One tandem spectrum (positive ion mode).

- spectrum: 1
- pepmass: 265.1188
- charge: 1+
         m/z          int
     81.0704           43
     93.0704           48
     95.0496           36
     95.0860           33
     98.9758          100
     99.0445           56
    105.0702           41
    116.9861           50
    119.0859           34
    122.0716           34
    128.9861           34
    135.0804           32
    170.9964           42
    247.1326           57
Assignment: The ion is C13H17N2O4+. This scan alone may not settle the call. Confidence 0.91. RT = 0.5 min.
Peaks:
- 81.0704 C6H9+
- 93.0704 C7H9+
- 95.0496 C6H7O+
- 95.0860 C7H11+
- 99.0445 C5H7O2+
- 105.0702 C8H9+
- 119.0859 C9H11+
- 122.0716 C8H10O+•
- 135.0804 C9H11O+

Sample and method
Source given for the study: chemicals
Mass spectrometer: Q Exactive Plus
Preparation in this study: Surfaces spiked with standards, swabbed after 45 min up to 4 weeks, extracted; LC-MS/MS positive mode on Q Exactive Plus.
Sample: time: 45 min; setting: Metal surface; material: hydroxybupropion; dose: 0.00005 uM
Title: Swabbing Project Massive Documents data
Keywords: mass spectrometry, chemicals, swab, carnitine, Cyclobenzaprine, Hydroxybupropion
